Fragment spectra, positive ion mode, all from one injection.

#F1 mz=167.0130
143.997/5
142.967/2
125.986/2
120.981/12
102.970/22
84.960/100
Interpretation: Reads as inorganic or metal-containing ion. Estimated probability 0.80. Elutes at 201 s.

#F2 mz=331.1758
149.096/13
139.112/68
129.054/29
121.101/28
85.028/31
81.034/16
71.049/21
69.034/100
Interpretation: Ion formula probably C16H27O7+. This scan alone may not settle the call. Estimated probability 0.72. Elutes at 203 s.
Fragment ions: 69.034 C4H5O+ | 71.049 C4H7O+ | 81.034 C5H5O+ | 85.028 C4H5O2+ | 121.101 C9H13+ | 129.054 C6H9O3+ | 139.112 C9H15O+ | 149.096 C10H13O+

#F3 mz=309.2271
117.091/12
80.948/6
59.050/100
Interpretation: [M+H]+ of C15H32O6; best candidate, uncertain: PPG (5), CC(O)COC(C)COC(C)COC(C)COC(C)CO. Estimated probability 0.58. Elutes at 205 s.
Possible structures for C15H32O6 [M+H]+ (probability): PPG (5), CC(O)COC(C)COC(C)COC(C)COC(C)CO, p=0.58 | CC(O)COC(C)COCC(C)OCC(C)OCC(C)O, p=0.10 | CC(O)COCC(C)OC(C)COCC(C)OC(C)CO, p=0.08 | none of these, p=0.24
Fragment ions: 59.050 C3H7O+ | 117.091 C6H13O2+

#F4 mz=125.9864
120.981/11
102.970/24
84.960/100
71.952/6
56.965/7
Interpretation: Probably not a sample metabolite as such: calcium adduct ion, CaC3H4NO2+. Estimated probability 0.65. Elutes at 209 s.

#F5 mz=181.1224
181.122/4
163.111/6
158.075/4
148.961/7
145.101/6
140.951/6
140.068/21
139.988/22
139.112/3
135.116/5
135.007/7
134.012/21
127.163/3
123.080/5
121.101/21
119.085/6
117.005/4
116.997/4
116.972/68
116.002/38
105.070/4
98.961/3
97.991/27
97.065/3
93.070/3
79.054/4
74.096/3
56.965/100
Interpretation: Ion formula probably C11H17O2+. This ion alone may not settle the call. Some main peaks are unassigned, so the spectrum may be mixed. Elutes at 213 s.

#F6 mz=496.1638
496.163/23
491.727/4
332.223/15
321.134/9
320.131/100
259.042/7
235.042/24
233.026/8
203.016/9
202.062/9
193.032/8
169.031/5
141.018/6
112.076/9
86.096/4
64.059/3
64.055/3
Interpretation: Precursor loses C6H8O6 to 320.131. Ranked ion formulas (unconfirmed): C23H30NO9S+, score 0.74. Assuming C23H30NO9S+: fragments: 332.223 C20H30NO3+, 320.131 C17H22NO3S+, 259.042 C14H11O3S+, 235.042 C12H11O3S+, 233.026 C12H9O3S+, 203.016 C11H7O2S+, 193.032 C10H9O2S+, 169.031 C8H9O2S+, 141.018 C6H5O4+. Elutes at 214 s.

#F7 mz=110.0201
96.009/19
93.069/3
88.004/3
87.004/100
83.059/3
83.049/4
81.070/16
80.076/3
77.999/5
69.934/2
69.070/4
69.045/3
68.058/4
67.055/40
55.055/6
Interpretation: Probably not a sample metabolite as such: magnesium adduct ion, MgC2H4N3O+. This scan alone may not settle the call. Estimated probability 0.90. Elutes at 214 s.

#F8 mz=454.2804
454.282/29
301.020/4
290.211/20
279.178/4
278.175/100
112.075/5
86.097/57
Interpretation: Ion formula probably C24H40NO7+. This scan alone may not settle the call. Estimated probability 0.69. Elutes at 215 s.
Possible structures for C24H39NO7 [M+H]+ (probability): Delcosine, CCN1CC2(COC)CCC(O)C34C5CC6C(OC)CC(O)(C5C6O)C(O)(C(OC)C23)C14, p=0.21 | CCN1CC2(COC)CCC(O)C34C5CC6(O)C(OC)CC(O)(C5C6OC)C(C(O)C23)C14, p=0.03 | none of these, p=0.76
Fragment ions: 86.097 C5H12N+ | 112.075 C6H10NO+ | 278.175 C16H24NO3+ | 290.211 C18H28NO2+ | 454.282 C24H40NO7+ (precursor)

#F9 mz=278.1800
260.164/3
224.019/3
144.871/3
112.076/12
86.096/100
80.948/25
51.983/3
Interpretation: Low-mass fragments fit 86.096 C5H12N+. Possible markers: 86.096 (leucine or isoleucine immonium). Elutes at 216 s.

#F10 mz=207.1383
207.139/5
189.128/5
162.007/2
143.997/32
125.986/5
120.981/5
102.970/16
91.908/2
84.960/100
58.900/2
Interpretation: Ion formula probably C13H19O2+. This ion alone may not settle the call. Some main peaks are unassigned, so the spectrum may be mixed. Elutes at 217 s.

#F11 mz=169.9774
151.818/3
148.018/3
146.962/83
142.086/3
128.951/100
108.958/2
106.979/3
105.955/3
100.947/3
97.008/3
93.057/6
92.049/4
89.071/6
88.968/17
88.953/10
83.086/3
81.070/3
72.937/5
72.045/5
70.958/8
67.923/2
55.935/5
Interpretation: Reads as inorganic or metal-containing ion. Estimated probability 0.80. Elutes at 218 s.

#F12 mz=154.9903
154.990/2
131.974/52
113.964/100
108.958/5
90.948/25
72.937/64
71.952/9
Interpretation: Reads as inorganic or metal-containing ion. Estimated probability 0.80. Elutes at 220 s.

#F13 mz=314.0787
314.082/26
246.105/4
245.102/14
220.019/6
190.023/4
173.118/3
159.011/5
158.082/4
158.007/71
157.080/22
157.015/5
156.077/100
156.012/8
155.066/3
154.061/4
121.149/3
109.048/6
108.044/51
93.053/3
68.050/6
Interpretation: Low-mass fragments fit 156.077 C6H10N3O2+, 108.044 C6H6NO+, 68.050 C4H6N+. Elutes at 220 s.

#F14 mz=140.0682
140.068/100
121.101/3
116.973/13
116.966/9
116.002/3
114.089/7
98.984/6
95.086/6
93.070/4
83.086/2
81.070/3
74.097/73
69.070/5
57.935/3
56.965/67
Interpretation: Ion formula probably C5H11NNaO2+. This spectrum alone may not be enough to confirm it. Some main peaks are unassigned, so the spectrum may be mixed. Elutes at 222 s.

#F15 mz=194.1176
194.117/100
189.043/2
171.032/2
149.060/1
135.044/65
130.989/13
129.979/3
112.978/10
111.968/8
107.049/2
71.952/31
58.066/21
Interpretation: C11H16NO2+; most likely C11H16NO2 as [M]+. No structure assigned. Estimated probability 0.81. Elutes at 222 s.
Possible structures for C11H16NO2 [M]+ (probability): (4-carboxyphenyl)methyl-trimethylazanium, C[N+](C)(C)Cc1ccc(C(=O)O)cc1, p=0.48 | (3-carboxyphenyl)methyl-trimethylazanium, C[N+](C)(C)Cc1cccc(C(=O)O)c1, p=0.03 | none of these, p=0.49
Fragment ions: 58.066 C3H8N+ | 135.044 C8H7O2+ loss of C3H9N | 194.117 C11H16NO2+ (precursor)

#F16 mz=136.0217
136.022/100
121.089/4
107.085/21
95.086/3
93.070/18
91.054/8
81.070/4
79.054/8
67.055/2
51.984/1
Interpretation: Ion formula probably C7H6NS+. Elutes at 227 s.

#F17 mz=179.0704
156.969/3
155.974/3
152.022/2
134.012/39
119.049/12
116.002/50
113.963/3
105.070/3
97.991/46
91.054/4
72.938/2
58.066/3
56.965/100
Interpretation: The ion is C10H11O3+. May be an in-source fragment. Some main peaks are unassigned, so the spectrum may be mixed. Elutes at 228 s.

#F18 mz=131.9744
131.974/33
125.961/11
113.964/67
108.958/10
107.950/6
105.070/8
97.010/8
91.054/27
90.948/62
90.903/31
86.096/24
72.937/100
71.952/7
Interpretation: Reads as inorganic or metal-containing ion. Estimated probability 0.80. Elutes at 232 s.

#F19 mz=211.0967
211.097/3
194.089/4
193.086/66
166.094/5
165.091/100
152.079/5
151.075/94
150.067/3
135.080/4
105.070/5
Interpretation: Tentatively 3-(3,5-dimethoxyphenyl)propanoic acid, COc1cc(CCC(=O)O)cc(OC)c1 or a related isomer (C11H14O4, [M+H]+). Estimated probability 0.51. Elutes at 232 s.
Possible structures for C11H14O4 [M+H]+ (probability): 3-(3,5-dimethoxyphenyl)propanoic acid, COc1cc(CCC(=O)O)cc(OC)c1, p=0.38 | none of these, p=0.62
Fragment ions: 105.070 C8H9+ | 151.075 C9H11O2+ loss of C2H4O2 | 165.091 C10H13O2+ loss of CH2O2 | 193.086 C11H13O3+ loss of H2O | 211.097 C11H15O4+ (precursor)

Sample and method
Source: Homo sapiens
MS platform: Q Exactive
Study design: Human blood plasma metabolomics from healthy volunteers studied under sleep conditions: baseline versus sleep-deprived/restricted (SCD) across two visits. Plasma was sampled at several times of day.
This injection: extract: methanol-water (4:1); sampling clock time: 23:15; method: C18 positive mode Q Exactive; time: Visit1; material: blood plasma; clinical group: sleep deprivation
Study: ONR Primary - Human-Plasma
Keywords: GNPS, metabolomics, sleep, humans
